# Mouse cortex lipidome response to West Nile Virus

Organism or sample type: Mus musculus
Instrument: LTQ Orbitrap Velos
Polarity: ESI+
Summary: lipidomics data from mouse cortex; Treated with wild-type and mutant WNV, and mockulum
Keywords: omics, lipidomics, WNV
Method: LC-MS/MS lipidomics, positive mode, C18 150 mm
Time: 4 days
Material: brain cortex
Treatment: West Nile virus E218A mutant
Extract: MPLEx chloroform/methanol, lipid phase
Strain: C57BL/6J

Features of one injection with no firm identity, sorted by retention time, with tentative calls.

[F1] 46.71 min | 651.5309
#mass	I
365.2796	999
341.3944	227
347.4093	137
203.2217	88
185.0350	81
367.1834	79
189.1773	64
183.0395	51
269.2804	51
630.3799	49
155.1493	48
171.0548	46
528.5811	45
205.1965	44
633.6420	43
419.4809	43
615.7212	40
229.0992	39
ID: Composition C43H71O4+; not identified further. This scan alone may not settle the call. Some main peaks are unassigned, so the spectrum may be mixed.

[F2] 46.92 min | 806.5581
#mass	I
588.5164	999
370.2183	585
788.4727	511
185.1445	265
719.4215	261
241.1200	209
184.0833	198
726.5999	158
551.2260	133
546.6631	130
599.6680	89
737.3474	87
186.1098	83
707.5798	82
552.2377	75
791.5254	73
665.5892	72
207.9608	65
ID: Tentative composition C46H79NO8P+. What was isolated is the M+2 isotope of that ion.

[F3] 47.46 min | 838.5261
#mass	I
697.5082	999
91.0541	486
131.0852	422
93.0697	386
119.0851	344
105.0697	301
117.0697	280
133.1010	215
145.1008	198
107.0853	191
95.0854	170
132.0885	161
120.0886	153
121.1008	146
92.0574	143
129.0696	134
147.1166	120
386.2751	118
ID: Tentative composition C49H75NO8P+. What was isolated is the M+2 isotope of that ion.

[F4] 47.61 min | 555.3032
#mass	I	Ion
499.2382	999	C32H36O3P+ (C4H8 lost)
443.1760	947	C28H28O3P+ (C8H16 lost)
387.1133	326	C24H20O3P+ (C12H24 lost)
367.1444	45	C22H24O3P+ (C14H20 lost)
311.0828	13
ID: Ion C36H44O3P+, likely [M+H]+ of C36H43O3P; structure open.

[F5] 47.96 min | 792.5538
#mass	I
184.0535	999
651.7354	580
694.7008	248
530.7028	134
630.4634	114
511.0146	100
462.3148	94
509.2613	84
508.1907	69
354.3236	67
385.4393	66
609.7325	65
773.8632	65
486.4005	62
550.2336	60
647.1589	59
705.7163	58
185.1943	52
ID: Tentative composition C45H79NO8P+. This scan alone may not settle the call.

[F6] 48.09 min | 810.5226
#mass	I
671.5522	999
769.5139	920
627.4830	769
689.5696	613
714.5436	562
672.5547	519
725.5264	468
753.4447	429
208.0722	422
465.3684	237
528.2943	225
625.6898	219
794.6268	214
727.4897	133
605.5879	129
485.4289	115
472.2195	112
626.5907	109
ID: Composition C44H77NO10P+; not identified further. This scan alone may not settle the call.

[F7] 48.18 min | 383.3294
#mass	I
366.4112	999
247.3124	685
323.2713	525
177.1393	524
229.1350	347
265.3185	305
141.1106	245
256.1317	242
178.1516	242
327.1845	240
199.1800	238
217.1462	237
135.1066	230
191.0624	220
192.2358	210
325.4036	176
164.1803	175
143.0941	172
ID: Composition C27H43O+; not identified further. This scan alone may not settle the call.

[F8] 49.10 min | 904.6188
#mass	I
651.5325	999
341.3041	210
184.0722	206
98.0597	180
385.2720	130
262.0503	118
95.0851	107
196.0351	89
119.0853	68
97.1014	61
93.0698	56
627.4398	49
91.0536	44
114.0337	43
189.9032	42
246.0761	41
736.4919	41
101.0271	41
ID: Low-mass fragments fit 119.0853 C9H11+, 98.0597 C5H8NO+, 97.1014 C7H13+, 95.0851 C7H11+, 93.0698 C7H9+.

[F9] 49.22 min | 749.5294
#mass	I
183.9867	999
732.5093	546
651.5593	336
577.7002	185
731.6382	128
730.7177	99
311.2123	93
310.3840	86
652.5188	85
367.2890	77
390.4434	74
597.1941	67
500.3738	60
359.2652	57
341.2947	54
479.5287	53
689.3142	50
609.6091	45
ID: Tentative composition C40H78O10P+. This scan alone may not settle the call.

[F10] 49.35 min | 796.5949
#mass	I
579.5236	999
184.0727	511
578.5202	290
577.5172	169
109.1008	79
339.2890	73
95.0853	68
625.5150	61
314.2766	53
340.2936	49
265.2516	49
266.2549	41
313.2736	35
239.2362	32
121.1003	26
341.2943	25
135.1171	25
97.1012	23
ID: Low-mass fragments fit 109.1008 C8H13+, 95.0853 C7H11+.

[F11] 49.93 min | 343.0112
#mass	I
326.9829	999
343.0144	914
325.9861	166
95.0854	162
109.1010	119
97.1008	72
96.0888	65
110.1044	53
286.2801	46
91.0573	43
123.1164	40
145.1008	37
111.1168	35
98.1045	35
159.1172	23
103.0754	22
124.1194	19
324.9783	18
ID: Tentative formulas, best first: C15H13Cl2O5+ (52% of fragment height). Mass differences fit NH3 to 325.9861. Low-mass fragments fit 109.1010 C8H13+, 97.1008 C7H13+, 95.0854 C7H11+.

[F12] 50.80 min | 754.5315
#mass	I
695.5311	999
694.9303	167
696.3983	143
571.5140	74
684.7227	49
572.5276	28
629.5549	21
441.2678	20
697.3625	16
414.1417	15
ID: Tentative composition C40H78NNaO8P+.

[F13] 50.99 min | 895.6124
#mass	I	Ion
651.5328	999
102.0547	491	C4H8NO2+
95.0854	129	C7H11+
244.0338	101
283.0181	99
341.3037	96	C21H41O3+
109.1009	85	C8H13+
131.0851	83	C10H11+
93.0698	78	C7H9+
91.0540	76	C7H7+
712.4432	75
119.0852	71	C9H11+
758.4346	62
145.1005	62	C11H13+
117.0696	57	C9H9+
133.1005	51	C10H13+
105.0698	49	C8H9+
385.2722	46
ID: Tentatively the lipid PS 43:6 (C49H84NO10P, [M+NH4]+).

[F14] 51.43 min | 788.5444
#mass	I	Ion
603.6086	999	C41H79O2+ (CNO8P lost)
651.5380	544
690.5723	398
647.5484	157
311.1642	92	C20H23O3+
367.3035	86
522.2535	68
652.2675	67
368.4265	63
608.6825	52
269.2719	47
184.1148	38
366.1691	37
293.1490	37
770.6494	36
448.2848	34
491.4525	34
339.3437	30
ID: Tentative composition C42H79NO10P+. This scan alone may not settle the call.

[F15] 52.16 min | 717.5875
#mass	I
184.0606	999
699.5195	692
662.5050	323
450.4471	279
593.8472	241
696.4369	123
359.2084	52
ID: Tentative composition C40H82N2O6P+.

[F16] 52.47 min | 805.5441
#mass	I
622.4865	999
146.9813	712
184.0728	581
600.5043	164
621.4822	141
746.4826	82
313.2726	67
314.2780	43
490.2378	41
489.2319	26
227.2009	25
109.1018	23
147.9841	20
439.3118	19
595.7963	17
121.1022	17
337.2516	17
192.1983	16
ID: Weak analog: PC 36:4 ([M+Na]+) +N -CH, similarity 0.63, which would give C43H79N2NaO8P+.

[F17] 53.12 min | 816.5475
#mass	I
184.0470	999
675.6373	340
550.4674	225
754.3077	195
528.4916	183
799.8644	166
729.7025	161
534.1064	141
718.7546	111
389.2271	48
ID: Tentative composition C47H79NO8P+. This scan alone may not settle the call.

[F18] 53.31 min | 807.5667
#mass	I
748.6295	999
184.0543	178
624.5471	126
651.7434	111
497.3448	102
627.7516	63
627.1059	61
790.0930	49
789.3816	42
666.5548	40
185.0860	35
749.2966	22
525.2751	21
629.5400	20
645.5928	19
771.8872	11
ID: Tentative composition C46H81NO8P+. What was isolated is the M+1 isotope of that ion.

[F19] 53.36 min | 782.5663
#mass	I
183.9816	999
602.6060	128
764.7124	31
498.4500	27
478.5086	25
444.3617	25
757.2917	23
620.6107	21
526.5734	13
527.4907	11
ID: Tentative composition C44H81NO8P+. Some main peaks are unassigned, so the spectrum may be mixed.

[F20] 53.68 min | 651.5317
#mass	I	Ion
341.2833	999	C24H37O+
367.2599	162
267.1705	112
169.0904	97
201.0558	92
171.0492	92
183.0417	91
211.0759	90	C14H11O2+
293.1749	88	C17H25O4+
185.0766	88
199.0594	81
197.0724	80
157.0148	74
213.1443	73
173.0717	70
159.0419	67
181.0161	65
155.0230	63
ID: Ion C43H71O4+, likely [M+H-H2O]+ of C43H72O5; structure open. Likely class: Glycerolipids. This scan alone may not settle the call.

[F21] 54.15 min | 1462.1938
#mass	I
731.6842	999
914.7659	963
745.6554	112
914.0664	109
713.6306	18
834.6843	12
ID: Tentative composition C82H167N4O12P2+. This ion alone may not settle the call. Some main peaks are unassigned, so the spectrum may be mixed.

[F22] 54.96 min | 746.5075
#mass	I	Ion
703.4660	999	C39H69NaO7P+ (C2H5N lost)
164.0079	490	C2H8NNaO4P+
605.4895	482
577.5184	261	C37H69O4+ (C4H5NNaO3P lost)
746.5070	244	precursor
463.2212	189	C23H37NaO6P+
120.9659	185
184.0729	163
583.5073	103
279.2676	94	C19H35O+
145.9974	73	C2H6NNaO3P+
170.0573	52
623.4990	51
386.2422	47	C18H38NNaO4P+
417.2370	30
95.0854	26
121.1010	24
109.1010	22
ID: Tentative composition C41H74NNaO7P+. Likely class: Glycerophospholipids. This scan alone may not settle the call.

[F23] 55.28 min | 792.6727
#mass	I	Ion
264.2687	999	C18H34N+
265.2719	280
252.2687	160	C17H34N+
282.2791	152	C18H36NO+
253.2723	40
283.2826	40
95.0856	16
184.0733	16
614.6240	14
121.1013	13
615.6273	13
109.1013	12
135.1169	11
ID: Tentatively the lipid HexCer 42:2;O2 (C48H91NO8, [M+H-H2O]+).

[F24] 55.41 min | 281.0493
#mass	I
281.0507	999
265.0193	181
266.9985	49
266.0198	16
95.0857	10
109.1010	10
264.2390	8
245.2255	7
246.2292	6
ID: Low-mass fragments fit 95.0857 C7H11+.

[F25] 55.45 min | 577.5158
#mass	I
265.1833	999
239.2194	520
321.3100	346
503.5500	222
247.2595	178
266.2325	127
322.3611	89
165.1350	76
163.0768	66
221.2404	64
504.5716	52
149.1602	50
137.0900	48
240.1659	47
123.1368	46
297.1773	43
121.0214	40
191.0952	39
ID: Tentative composition C37H69O4+. This scan alone may not settle the call.
